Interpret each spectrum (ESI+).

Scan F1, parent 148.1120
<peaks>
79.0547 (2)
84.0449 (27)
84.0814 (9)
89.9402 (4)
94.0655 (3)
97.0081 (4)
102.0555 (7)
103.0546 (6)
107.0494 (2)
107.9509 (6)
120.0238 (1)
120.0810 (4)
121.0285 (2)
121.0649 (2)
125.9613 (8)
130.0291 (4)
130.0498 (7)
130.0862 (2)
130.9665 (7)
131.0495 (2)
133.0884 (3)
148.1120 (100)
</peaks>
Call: Composition C10H14N+; not identified further. May be an in-source fragment. Observed at 0.6 min.

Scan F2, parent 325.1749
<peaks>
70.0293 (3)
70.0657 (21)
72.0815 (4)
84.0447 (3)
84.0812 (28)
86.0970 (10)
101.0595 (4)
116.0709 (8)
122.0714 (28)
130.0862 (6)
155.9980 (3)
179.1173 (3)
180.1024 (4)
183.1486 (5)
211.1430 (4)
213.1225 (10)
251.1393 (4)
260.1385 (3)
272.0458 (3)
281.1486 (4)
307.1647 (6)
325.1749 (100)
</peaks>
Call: Ion formula probably C16H25N2O5+. This ion alone may not settle the call. Estimated probability 0.71. Observed at 0.6 min.
Annotated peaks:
- 325.1749: C16H25N2O5+ precursor
- 307.1647: C16H23N2O4+
- 251.1393: C13H19N2O3+
- 183.1486: C10H19N2O+
- 180.1024: C10H14NO2+
- 179.1173: C10H15N2O+
- 130.0862: C6H12NO2+
- 116.0709: C5H10NO2+
- 101.0595: C5H9O2+
- 86.0970: C5H12N+
- 84.0812: C5H10N+
- 84.0447: C4H6NO+
- 72.0815: C4H10N+
- 70.0657: C4H8N+
- 70.0293: C3H4NO+

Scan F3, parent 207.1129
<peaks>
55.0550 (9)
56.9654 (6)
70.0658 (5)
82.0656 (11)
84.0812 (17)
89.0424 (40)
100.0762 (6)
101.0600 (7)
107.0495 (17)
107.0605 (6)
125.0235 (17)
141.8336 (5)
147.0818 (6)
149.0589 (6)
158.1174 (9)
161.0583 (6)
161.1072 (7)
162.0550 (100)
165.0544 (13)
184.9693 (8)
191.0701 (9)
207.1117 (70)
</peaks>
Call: Ion formula probably C11H15N2O2+. A better scan would help confirm this. Estimated probability 0.66. Observed at 0.6 min.
Annotated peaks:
- 207.1117: C11H15N2O2+ precursor
- 162.0550: C9H8NO2+
- 161.1072: C10H13N2+
- 107.0605: C6H7N2+
- 107.0495: C7H7O+
- 101.0600: C5H9O2+
- 100.0762: C5H10NO+
- 84.0812: C5H10N+
- 82.0656: C5H8N+
- 70.0658: C4H8N+
- 55.0550: C4H7+

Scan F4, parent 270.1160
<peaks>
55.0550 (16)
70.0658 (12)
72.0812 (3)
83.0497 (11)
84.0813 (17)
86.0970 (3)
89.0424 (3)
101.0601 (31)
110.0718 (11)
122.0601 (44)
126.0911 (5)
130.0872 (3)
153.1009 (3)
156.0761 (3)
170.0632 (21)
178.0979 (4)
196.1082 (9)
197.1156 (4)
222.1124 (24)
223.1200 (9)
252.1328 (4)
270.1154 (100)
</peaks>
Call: Neutral losses: CH4S to 222.1124. By mass alone: 122.0601 C7H8NO+, 101.0601 C5H9O2+, 86.0970 C5H12N+, 84.0813 C5H10N+, 83.0497 C5H7O+, 72.0812 C4H10N+, 70.0658 C4H8N+. Possible markers: 84.0813 (lysine or pipecolate immonium), 70.0658 (proline immonium). Formula candidates: C13H20NO3S+ 0.50. Observed at 0.6 min.

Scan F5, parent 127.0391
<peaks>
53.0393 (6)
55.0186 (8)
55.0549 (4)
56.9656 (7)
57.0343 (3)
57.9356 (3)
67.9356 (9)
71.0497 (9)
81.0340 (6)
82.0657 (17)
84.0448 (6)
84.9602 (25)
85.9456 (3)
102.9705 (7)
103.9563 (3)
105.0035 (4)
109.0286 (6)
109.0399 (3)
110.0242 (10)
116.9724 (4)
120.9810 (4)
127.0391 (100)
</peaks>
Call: Ion formula probably C6H7O3+. Observed at 0.6 min.

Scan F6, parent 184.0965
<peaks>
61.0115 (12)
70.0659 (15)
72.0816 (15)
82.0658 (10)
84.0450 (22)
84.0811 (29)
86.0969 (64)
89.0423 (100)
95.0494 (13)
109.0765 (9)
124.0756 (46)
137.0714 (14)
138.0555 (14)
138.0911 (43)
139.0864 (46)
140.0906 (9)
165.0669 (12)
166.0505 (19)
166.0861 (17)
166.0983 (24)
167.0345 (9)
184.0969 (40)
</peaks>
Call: Ion formula probably C9H14NO3+. Estimated probability 0.78. Observed at 0.6 min.
Annotated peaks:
- 184.0969: C9H14NO3+ precursor
- 166.0861: C9H12NO2+
- 138.0911: C8H12NO+
- 138.0555: C7H8NO2+
- 124.0756: C7H10NO+
- 95.0494: C6H7O+
- 86.0969: C5H12N+
- 84.0811: C5H10N+
- 84.0450: C4H6NO+
- 82.0658: C5H8N+
- 72.0816: C4H10N+
- 70.0659: C4H8N+

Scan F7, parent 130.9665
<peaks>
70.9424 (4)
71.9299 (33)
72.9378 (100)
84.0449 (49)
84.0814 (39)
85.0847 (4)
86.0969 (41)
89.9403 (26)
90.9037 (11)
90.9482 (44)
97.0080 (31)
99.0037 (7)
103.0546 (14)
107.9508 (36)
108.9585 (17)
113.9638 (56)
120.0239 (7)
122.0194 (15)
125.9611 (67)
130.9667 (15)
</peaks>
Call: Likely inorganic or metal-containing ion. Estimated probability 0.80. Observed at 0.6 min.

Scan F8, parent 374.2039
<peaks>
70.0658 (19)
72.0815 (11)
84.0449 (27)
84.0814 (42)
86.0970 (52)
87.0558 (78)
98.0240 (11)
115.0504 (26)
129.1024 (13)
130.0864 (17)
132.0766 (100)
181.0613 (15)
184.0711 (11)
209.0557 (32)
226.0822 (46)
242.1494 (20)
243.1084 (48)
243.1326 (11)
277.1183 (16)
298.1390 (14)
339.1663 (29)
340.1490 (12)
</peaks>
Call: Tentatively Asn-Gln-Ile, CCC(C)C(NC(=O)C(CCC(N)=O)NC(=O)C(N)CC(N)=O)C(=O)O or a related isomer (C15H27N5O6, [M+H]+). Estimated probability 0.51. Observed at 0.6 min.
Annotated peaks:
- 339.1663: C15H23N4O5+
- 298.1390: C13H20N3O5+
- 277.1183: C14H17N2O4+
- 243.1326: C9H17N5O3+•
- 243.1084: C9H15N4O4+
- 242.1494: C11H20N3O3+
- 226.0822: C9H12N3O4+
- 184.0711: C7H10N3O3+
- 181.0613: C8H9N2O3+
- 132.0766: C4H10N3O2+
- 130.0864: C6H12NO2+
- 129.1024: C6H13N2O+
- 115.0504: C4H7N2O2+
- 98.0240: C4H4NO2+
- 87.0558: C3H7N2O+
- 86.0970: C5H12N+
- 84.0814: C5H10N+
- 84.0449: C4H6NO+
- 72.0815: C4H10N+
- 70.0658: C4H8N+
Structure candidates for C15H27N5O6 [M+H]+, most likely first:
- Asn-Gln-Ile, CCC(C)C(NC(=O)C(CCC(N)=O)NC(=O)C(N)CC(N)=O)C(=O)O (20%)
- Asn-Gln-Leu, CC(C)CC(NC(=O)C(CCC(N)=O)NC(=O)C(N)CC(N)=O)C(=O)O (11%)
- other (69%)

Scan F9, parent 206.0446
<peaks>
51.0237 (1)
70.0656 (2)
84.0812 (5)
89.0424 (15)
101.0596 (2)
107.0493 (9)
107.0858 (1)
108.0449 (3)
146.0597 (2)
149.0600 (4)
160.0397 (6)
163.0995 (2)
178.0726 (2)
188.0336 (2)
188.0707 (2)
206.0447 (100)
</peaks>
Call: Likely formula C10H7NO4 ([M+H]+, ion C10H8NO4+). Observed at 0.6 min.

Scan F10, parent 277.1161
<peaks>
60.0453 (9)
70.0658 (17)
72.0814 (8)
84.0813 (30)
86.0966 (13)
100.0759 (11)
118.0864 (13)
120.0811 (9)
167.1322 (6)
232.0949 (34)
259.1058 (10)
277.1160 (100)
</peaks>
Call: Likely formula C12H18N2O4 ([M+Na]+, ion C12H18N2NaO4+). A better scan would help confirm this. Estimated probability 0.78. Observed at 0.7 min.
Annotated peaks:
- 277.1160: C12H18N2NaO4+ precursor
- 259.1058: C12H16N2NaO3+
- 232.0949: C11H15NNaO3+
- 120.0811: C8H10N+
- 118.0864: C5H12NO2+
- 100.0759: C5H10NO+
- 86.0966: C5H12N+
- 84.0813: C5H10N+
- 72.0814: C4H10N+
- 70.0658: C4H8N+
- 60.0453: C2H6NO+

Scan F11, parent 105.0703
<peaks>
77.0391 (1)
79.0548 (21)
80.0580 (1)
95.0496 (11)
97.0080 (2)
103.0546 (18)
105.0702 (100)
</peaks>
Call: Composition C8H9+; not identified further. Observed at 0.6 min.

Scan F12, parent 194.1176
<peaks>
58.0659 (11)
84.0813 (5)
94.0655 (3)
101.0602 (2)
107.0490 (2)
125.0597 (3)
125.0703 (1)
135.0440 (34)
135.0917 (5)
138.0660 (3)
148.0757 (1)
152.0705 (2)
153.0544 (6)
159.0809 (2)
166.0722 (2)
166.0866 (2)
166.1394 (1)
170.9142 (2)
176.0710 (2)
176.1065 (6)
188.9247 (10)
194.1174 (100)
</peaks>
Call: Likely formula C11H15NO2 ([M+H]+, ion C11H16NO2+). Estimated probability 0.82. Observed at 0.6 min.
Annotated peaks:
- 194.1174: C11H16NO2+ precursor
- 176.1065: C11H14NO+
- 166.0866: C9H12NO2+
- 159.0809: C11H11O+
- 152.0705: C8H10NO2+
- 148.0757: C9H10NO+
- 135.0440: C8H7O2+
- 125.0597: C7H9O2+
- 107.0490: C7H7O+
- 101.0602: C5H9O2+
- 94.0655: C6H8N+
- 84.0813: C5H10N+
- 58.0659: C3H8N+

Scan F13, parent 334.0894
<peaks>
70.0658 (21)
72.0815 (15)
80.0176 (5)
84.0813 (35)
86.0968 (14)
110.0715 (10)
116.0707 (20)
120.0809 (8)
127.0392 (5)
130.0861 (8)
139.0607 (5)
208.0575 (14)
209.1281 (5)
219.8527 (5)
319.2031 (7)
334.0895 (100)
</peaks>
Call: By mass alone: 130.0861 C6H12NO2+, 127.0392 C6H7O3+, 120.0809 C8H10N+, 116.0707 C5H10NO2+, 110.0715 C5H8N3+, 86.0968 C5H12N+, 84.0813 C5H10N+, 72.0815 C4H10N+, 70.0658 C4H8N+. Possible markers: 120.0809 (phenylalanine immonium), 110.0715 (histidine immonium), 86.0968 (leucine or isoleucine immonium). Observed at 0.6 min.

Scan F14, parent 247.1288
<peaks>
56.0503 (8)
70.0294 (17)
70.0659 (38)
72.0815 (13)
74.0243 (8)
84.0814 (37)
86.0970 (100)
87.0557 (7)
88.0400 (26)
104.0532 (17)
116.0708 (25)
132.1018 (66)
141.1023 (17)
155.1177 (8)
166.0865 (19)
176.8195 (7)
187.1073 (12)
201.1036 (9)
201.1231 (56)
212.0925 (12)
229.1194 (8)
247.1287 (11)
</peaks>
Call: Likely formula C10H18N2O5 ([M+H]+, ion C10H19N2O5+). Class: Carboxylic acids and derivatives. Estimated probability 0.97. Observed at 0.6 min.
Annotated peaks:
- 247.1287: C10H19N2O5+ precursor
- 229.1194: C10H17N2O4+
- 212.0925: C10H14NO4+
- 201.1231: C9H17N2O3+
- 187.1073: C8H15N2O3+
- 166.0865: C9H12NO2+
- 155.1177: C8H15N2O+
- 141.1023: C7H13N2O+
- 132.1018: C6H14NO2+
- 116.0708: C5H10NO2+
- 88.0400: C3H6NO2+
- 87.0557: C3H7N2O+
- 86.0970: C5H12N+
- 84.0814: C5H10N+
- 74.0243: C2H4NO2+
- 72.0815: C4H10N+
- 70.0659: C4H8N+
- 70.0294: C3H4NO+
- 56.0503: C3H6N+
Structure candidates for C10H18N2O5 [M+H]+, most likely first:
- Asp-Ile, CCC(C)C(NC(=O)C(N)CC(=O)O)C(=O)O (30%)
- aspartylleucine, CC(C)CC(NC(=O)C(N)CC(=O)O)C(=O)O (18%)
- other (52%)

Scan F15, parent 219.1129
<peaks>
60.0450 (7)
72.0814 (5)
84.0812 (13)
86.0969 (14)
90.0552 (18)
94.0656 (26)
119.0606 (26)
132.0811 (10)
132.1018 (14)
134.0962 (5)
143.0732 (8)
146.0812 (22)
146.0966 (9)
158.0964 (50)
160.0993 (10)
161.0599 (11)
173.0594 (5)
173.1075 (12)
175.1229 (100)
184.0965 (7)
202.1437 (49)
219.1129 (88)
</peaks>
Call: Likely formula C12H14N2O2 ([M+H]+, ion C12H15N2O2+). Estimated probability 0.75. Observed at 0.7 min.
Annotated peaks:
- 219.1129: C12H15N2O2+ precursor
- 175.1229: C11H15N2+
- 173.1075: C11H13N2+
- 173.0594: C11H9O2+
- 161.0599: C10H9O2+
- 158.0964: C11H12N+
- 146.0966: C10H12N+
- 134.0962: C9H12N+
- 132.0811: C9H10N+
- 119.0606: C7H7N2+
- 94.0656: C6H8N+
- 90.0552: C3H8NO2+
- 84.0812: C5H10N+
- 72.0814: C4H10N+
- 60.0450: C2H6NO+

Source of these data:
Species: Rattus norvegicus
Acquired on: Q Exactive
Study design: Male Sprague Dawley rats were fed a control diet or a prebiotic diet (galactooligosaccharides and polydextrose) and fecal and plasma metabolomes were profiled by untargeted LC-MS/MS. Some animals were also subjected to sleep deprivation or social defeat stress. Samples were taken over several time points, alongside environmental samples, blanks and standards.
Extract: methanol-water methanol-water (1:1)
Treatment: prebiotic diet (GOS and polydextrose)
Strain: Sprague Dawley
Material: feces
Method: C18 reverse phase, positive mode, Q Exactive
Latitude and longitude as deposited: 42.06 N, 87.67 W
Time: time point 1
Study: ONR Primary - Stool and Plasma
Tags: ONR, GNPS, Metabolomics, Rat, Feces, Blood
